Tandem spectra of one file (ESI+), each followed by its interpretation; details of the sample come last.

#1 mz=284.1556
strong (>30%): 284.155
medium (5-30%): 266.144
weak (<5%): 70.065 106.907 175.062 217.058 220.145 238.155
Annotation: Neutral losses: H2O to 266.144. By mass alone: 70.065 C4H8N+. Often a marker: 70.065 (proline immonium); isomers are possible. No formula scored well. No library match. Retention time: 147 s.

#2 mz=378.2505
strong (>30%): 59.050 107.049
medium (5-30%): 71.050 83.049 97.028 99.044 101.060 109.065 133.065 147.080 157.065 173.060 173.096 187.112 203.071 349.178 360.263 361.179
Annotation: By mass alone: 109.065 C7H9O+, 107.049 C7H7O+, 101.060 C5H9O2+, 99.044 C5H7O2+, 97.028 C5H5O2+, 83.049 C5H7O+, 71.050 C4H7O+. No formula scored well. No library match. Retention time: 229 s.

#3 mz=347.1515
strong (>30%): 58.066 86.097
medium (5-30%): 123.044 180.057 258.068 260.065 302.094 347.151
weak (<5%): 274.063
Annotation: Best ion formula, uncertain: C19H24ClN2O2+. (p = 0.60). Retention time: 242 s.
Annotated peaks: 347.151 C19H24ClN2O2+ (precursor); 302.094 C17H17ClNO2+ (loss of C2H7N); 274.063 C15H13ClNO2+ (loss of C4H11N); 258.068 C15H13ClNO+ (loss of C4H11NO); 180.057 C10H11ClN+ (loss of C9H13NO2); 123.044 C7H7O2+; 86.097 C5H12N+; 58.066 C3H8N+
Ranked candidates for C19H23ClN2O2 [M+H]+: CCN(CC)CC(=O)Nc1ccc(Cl)cc1C(O)c1ccccc1 0.13; CN(C)CCCN1c2cc(Cl)ccc2CC(O)c2cc(O)ccc21 (in silico) 0.03; something else 0.84

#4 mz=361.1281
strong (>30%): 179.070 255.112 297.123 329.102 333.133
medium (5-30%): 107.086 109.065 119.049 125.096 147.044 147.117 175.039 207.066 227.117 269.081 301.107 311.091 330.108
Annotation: Likely formula C19H20O7 ([M+H]+, ion C19H21O7+). (p = 0.72). Retention time: 242 s.
Annotated peaks: 333.133 C18H21O6+ (loss of CO); 329.102 C18H17O6+ (loss of CH4O); 311.091 C18H15O5+ (loss of CH6O2); 301.107 C17H17O5+ (loss of C2H4O2); 269.081 C16H13O4+ (loss of C3H8O3); 207.066 C11H11O4+ (loss of C8H10O3); 179.070 C10H11O3+ (loss of C9H10O4); 175.039 C10H7O3+ (loss of C9H14O4); 147.117 C11H15+; 147.044 C9H7O2+; 125.096 C8H13O+; 119.049 C8H7O+; 109.065 C7H9O+; 107.086 C8H11+

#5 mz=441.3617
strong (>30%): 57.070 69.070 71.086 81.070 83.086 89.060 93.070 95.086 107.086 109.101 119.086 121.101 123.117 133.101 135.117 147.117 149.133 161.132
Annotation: By mass alone: 161.132 C12H17+, 149.133 C11H17+, 147.117 C11H15+, 135.117 C10H15+, 133.101 C10H13+, 123.117 C9H15+, 119.086 C9H11+, 109.101 C8H13+, 107.086 C8H11+, 95.086 C7H11+, 93.070 C7H9+, 89.060 C4H9O2+, 83.086 C6H11+, 81.070 C6H9+, 71.086 C5H11+, 69.070 C5H9+. Often a marker: 89.060 (polyethylene glycol unit); isomers are possible. No formula scored well. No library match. Retention time: 441 s.

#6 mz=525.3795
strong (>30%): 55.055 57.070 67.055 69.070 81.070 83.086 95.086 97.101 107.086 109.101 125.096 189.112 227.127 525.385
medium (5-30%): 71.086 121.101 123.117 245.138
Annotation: Best ion formula, uncertain: C30H53O7+. Retention time: 456 s.
Annotated peaks: 245.138 C12H21O5+; 227.127 C12H19O4+; 189.112 C9H17O4+; 125.096 C8H13O+; 123.117 C9H15+; 109.101 C8H13+; 107.086 C8H11+; 97.101 C7H13+; 95.086 C7H11+; 83.086 C6H11+; 81.070 C6H9+; 71.086 C5H11+; 69.070 C5H9+; 67.055 C5H7+; 57.070 C4H9+; 55.055 C4H7+

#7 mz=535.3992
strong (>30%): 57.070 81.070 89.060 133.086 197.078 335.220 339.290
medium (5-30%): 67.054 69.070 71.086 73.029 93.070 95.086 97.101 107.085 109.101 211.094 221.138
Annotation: Best ion formula, uncertain: C32H55O6+. This scan alone may not settle the call. (p = 0.78). Retention time: 500 s.
Annotated peaks: 339.290 C21H39O3+ (loss of C11H16O3); 109.101 C8H13+; 107.085 C8H11+; 97.101 C7H13+; 95.086 C7H11+; 93.070 C7H9+; 81.070 C6H9+; 73.029 C3H5O2+; 71.086 C5H11+; 69.070 C5H9+; 67.054 C5H7+; 57.070 C4H9+

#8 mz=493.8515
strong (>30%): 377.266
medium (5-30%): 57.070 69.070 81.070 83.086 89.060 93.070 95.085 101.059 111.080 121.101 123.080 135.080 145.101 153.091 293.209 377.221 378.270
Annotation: By mass alone: 153.091 C9H13O2+, 145.101 C11H13+, 123.080 C8H11O+, 111.080 C7H11O+, 101.059 C5H9O2+, 95.085 C7H11+, 93.070 C7H9+, 89.060 C4H9O2+, 83.086 C6H11+, 81.070 C6H9+, 69.070 C5H9+. Often a marker: 89.060 (polyethylene glycol unit); isomers are possible. No formula scored well. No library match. Retention time: 503 s.

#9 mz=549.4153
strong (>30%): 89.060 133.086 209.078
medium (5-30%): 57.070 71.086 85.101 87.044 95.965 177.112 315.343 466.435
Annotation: Best ion formula, uncertain: C33H57O6+. Another ion of the same compound would help confirm this. (p = 0.79). Retention time: 539 s.
Annotated peaks: 87.044 C4H7O2+; 85.101 C6H13+; 71.086 C5H11+; 57.070 C4H9+

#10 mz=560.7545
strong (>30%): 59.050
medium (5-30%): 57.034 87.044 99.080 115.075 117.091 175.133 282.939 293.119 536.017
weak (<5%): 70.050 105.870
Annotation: By mass alone: 117.091 C6H13O2+, 115.075 C6H11O2+, 99.080 C6H11O+, 87.044 C4H7O2+, 59.050 C3H7O+, 57.034 C3H5O+. No formula scored well. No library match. Retention time: 584 s.

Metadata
Source given for the study: environmental samples
Instrument: Q Exactive
This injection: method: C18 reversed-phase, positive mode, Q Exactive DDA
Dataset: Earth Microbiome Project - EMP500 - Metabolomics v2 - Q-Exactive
